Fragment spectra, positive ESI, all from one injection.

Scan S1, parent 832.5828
60.081 6 C3H10N+
67.055 7 C5H7+
69.071 3
71.074 9
71.086 3
79.055 4 C6H7+
81.070 5 C6H9+
83.086 2
85.102 2
86.097 57 C5H12N+
87.100 3
91.055 6 C7H7+
93.070 3
95.086 5 C7H11+
97.102 2
98.985 4
104.107 2
105.070 2
107.086 1
109.102 2
119.086 1
121.101 1
125.000 23
146.982 24 C2H5NaO4P+
184.073 100
185.077 5
649.516 11
650.508 4
651.530 3
773.507 7
774.510 2
775.522 2
832.579 5 precursor
ID: Ion formula probably C46H84NNaO8P+. (p = 0.57). It comes off at 3.5 min.

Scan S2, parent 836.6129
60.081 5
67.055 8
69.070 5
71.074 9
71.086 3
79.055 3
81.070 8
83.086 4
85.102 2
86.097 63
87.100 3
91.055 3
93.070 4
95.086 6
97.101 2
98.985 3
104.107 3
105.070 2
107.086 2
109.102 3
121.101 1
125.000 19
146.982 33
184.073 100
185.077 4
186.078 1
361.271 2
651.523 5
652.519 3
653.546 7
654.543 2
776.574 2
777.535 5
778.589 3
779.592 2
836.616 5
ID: Tentatively the lipid PC 40:6 (C48H84NO8P, [M+H]+). The selected precursor is its M+2 isotope peak. (p = 0.61). It comes off at 3.5 min.

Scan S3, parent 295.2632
55.055 65 C4H7+
57.071 36 C4H9+
67.055 59 C5H7+
69.070 100 C5H9+
71.086 16 C5H11+
79.055 22 C6H7+
81.070 85 C6H9+
83.086 60 C6H11+
91.055 27 C7H7+
93.070 39 C7H9+
95.086 78 C7H11+
97.065 12 C6H9O+
97.101 53 C7H13+
105.070 19 C8H9+
107.086 23 C8H11+
109.101 48 C8H13+
111.117 21 C8H15+
119.086 27 C9H11+
121.101 28 C9H13+
123.117 21 C9H15+
133.101 28 C10H13+
135.117 24 C10H15+
137.096 11 C9H13O+
137.132 10 C10H17+
147.117 18 C11H15+
149.132 24 C11H17+
161.132 23 C12H17+
163.148 14
175.148 11
179.179 8 C13H23+
189.163 11
245.226 70 C18H29+ (loss of CH6O2)
246.230 14
263.237 72 C18H31O+ (loss of CH4O)
264.239 14
295.263 10 precursor
ID: Tentatively the lipid FA 18:1;O methyl ester (C19H36O3, [M+H-H2O]+). (p = 0.66). It comes off at 3.5 min.

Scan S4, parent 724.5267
55.055 12 C4H7+
57.034 7 C3H5O+
57.071 10 C4H9+
60.082 6 C3H10N+
67.055 28 C5H7+
69.070 13 C5H9+
71.074 7
71.086 5 C5H11+
79.055 20 C6H7+
81.070 22 C6H9+
83.086 7 C6H11+
86.097 54 C5H12N+
87.100 6
91.055 23 C7H7+
93.070 18 C7H9+
95.086 18 C7H11+
97.065 5 C6H9O+
98.984 5 H4O4P+
105.070 12 C8H9+
107.086 7 C8H11+
109.101 7 C8H13+
119.086 10 C9H11+
121.101 6 C9H13+
125.000 21 C2H6O4P+
133.101 5 C10H13+
146.982 21
184.073 100 C5H15NO4P+
185.077 19
186.078 9
266.284 7 C18H36N+
361.273 41 C23H37O3+
362.277 9
363.288 6
364.261 21 C18H39NO4P+
542.490 7
666.483 12
ID: Ion formula probably C41H75NO7P+. It comes off at 3.5 min.

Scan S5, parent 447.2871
55.055 4 C4H7+
57.034 7 C3H5O+
57.071 6 C4H9+
67.055 4 C5H7+
69.070 6 C5H9+
70.077 1
71.086 4
79.055 2
81.070 6 C6H9+
83.086 3
85.029 1
85.102 2
86.097 2
93.070 1
95.086 5 C7H11+
97.101 2
98.984 87 H4O4P+
107.086 1
109.102 3
113.000 2
121.101 2
125.000 2
127.016 2
134.982 6
135.117 2
155.010 71 C3H8O5P+
156.014 2
169.026 3
183.042 100 C5H12O5P+
184.045 5
184.073 4
187.036 2
265.253 1
313.272 4
337.274 1
ID: Ion formula probably C23H44O6P+. This ion alone may not settle the call. (p = 0.83). It comes off at 3.5 min.

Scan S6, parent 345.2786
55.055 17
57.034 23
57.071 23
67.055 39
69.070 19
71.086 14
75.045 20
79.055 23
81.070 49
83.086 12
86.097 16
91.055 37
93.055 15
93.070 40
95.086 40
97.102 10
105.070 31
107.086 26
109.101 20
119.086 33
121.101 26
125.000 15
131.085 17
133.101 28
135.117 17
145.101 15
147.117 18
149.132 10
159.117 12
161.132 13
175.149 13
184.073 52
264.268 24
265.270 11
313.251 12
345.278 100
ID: Low-mass fragments fit 161.132 C12H17+, 159.117 C12H15+, 149.132 C11H17+, 147.117 C11H15+, 145.101 C11H13+, 135.117 C10H15+, 133.101 C10H13+, 131.085 C10H11+, 121.101 C9H13+, 119.086 C9H11+, 109.101 C8H13+, 107.086 C8H11+, 105.070 C8H9+, 97.102 C7H13+, 95.086 C7H11+, 93.070 C7H9+, 93.055 C3H9O3+, 91.055 C7H7+, 86.097 C5H12N+, 83.086 C6H11+, 81.070 C6H9+, 79.055 C6H7+, 75.045 C3H7O2+, 71.086 C5H11+, 69.070 C5H9+, 67.055 C5H7+, 57.071 C4H9+, 57.034 C3H5O+, 55.055 C4H7+. Possible markers: 91.055 (benzyl or tropylium). Formula: undetermined. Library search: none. It comes off at 3.5 min.

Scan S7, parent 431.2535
55.055 10 C4H7+
57.034 4 C3H5O+
57.071 7 C4H9+
58.066 8
60.081 15
67.055 15 C5H7+
69.070 13 C5H9+
71.086 5 C5H11+
79.055 9 C6H7+
81.070 21 C6H9+
83.086 7 C6H11+
85.029 11 C4H5O2+
86.097 3
91.055 5 C7H7+
93.070 9 C7H9+
95.086 16 C7H11+
97.102 4 C7H13+
105.070 5 C8H9+
107.049 5 C7H7O+
107.086 5 C8H11+
109.101 7 C8H13+
113.000 67
119.085 4 C9H11+
121.101 5 C9H13+
133.101 3 C10H13+
134.982 5 CH5NaO4P+
135.117 5 C10H15+
137.045 4
165.091 4 C10H13O2+
169.026 73
184.073 4
191.008 10 C4H9NaO5P+
415.147 16
416.151 5
429.373 22
431.254 100 precursor
ID: Ion formula probably C20H41NaO6P+. A better scan would help confirm this. (p = 0.76). It comes off at 3.6 min.
Possible structures for C20H41O6P [M+Na]+ (probability): 0.12 CCCCCCCCCCCCCCCC1OCC(COP(=O)(O)OC)O1 (in silico) | 0.88 not listed

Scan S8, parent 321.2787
55.055 30 C4H7+
57.071 16 C4H9+
67.055 76 C5H7+
69.070 44 C5H9+
71.086 7 C5H11+
79.055 18 C6H7+
81.070 100 C6H9+
82.074 5
83.086 36 C6H11+
91.055 9 C7H7+
93.070 23 C7H9+
95.086 91 C7H11+
96.089 7
97.065 5 C6H9O+
97.102 21 C7H13+
105.070 6 C8H9+
107.086 15 C8H11+
109.101 42 C8H13+
111.117 8 C8H15+
119.086 5 C9H11+
121.101 19 C9H13+
123.117 18 C9H15+
131.086 6 C10H11+
133.101 6 C10H13+
135.117 14 C10H15+
137.133 9 C10H17+
147.117 5 C11H15+
149.132 8 C11H17+
151.148 6 C11H19+
165.164 5 C12H21+
173.132 6 C13H17+
271.242 6 C20H31+ (loss of CH6O2)
289.252 6 C20H33O+ (loss of CH4O)
303.304 11
319.264 6
321.277 29 precursor
ID: Tentatively the lipid FA 20:2;O methyl ester (C21H38O3, [M+H-H2O]+). (p = 0.85). It comes off at 3.6 min.

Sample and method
Source: Mus musculus
Acquired on: Q Exactive Plus
Study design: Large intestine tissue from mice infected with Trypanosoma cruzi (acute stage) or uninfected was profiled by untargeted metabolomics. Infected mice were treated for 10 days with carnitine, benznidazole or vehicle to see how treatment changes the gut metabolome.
Intestine segment position: B
Treatment: carnitine
Material: large intestine tissue
Health: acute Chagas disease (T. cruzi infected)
Time: 10 days of treatment
Data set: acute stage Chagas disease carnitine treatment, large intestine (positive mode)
